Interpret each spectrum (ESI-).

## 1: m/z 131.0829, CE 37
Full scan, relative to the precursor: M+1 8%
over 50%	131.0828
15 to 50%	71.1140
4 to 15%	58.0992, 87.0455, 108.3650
Ion formula C5H11N2O2-; adduct and structure open. This scan alone may not settle the call. tR 686 s.

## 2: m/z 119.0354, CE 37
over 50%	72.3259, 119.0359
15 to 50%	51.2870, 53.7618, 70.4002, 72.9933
Ion formula C4H7O4-; adduct and structure open. This scan alone may not settle the call. Much of the strong signal is not assigned to this ion. tR 688 s.

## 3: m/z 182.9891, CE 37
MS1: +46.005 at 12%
over 50%	68.9959 [CF3-], 112.9860 [C2F3O2- (loss of CHF3)]
4 to 15%	71.0575
Ion formula C3HF6O2-; adduct and structure open. (p = 1.00). tR 689 s.

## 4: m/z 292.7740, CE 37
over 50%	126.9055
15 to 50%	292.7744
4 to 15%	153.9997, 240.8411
Likely inorganic or metal-containing ion. (p = 0.65). tR 690 s.

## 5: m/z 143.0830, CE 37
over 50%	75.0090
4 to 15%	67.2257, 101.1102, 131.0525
Ion formula C6H11N2O2-; adduct and structure open. Much of the strong signal is not assigned to this ion. The spectrum may be mixed. tR 691 s.

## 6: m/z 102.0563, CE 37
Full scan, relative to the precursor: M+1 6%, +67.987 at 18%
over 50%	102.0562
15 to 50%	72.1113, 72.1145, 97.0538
Ion formula C4H8NO2-; adduct and structure open. This scan alone may not settle the call. tR 693 s.

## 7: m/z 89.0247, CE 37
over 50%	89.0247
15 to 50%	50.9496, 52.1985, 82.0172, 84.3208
Tentative composition C3H5O3-. This scan alone may not settle the call. tR 693 s.

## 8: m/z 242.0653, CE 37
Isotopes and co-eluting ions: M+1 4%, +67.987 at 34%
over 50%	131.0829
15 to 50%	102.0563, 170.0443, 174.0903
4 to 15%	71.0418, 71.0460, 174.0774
Ion formula C8H13NNaO6-; adduct and structure open. Another ion of the same compound would help confirm this. tR 694 s.

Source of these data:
Source: Mus musculus
Mass spectrometer: Thermo Q Exactive Plus Orbitrap
Time: 60 min after glutamine
Treatment: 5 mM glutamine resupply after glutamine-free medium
Material: primary hepatocytes
Genotype: wild type
Run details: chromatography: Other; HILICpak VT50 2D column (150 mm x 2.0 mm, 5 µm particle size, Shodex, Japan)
Project: GLS2KO vs WT mouse hepatocytes
Repository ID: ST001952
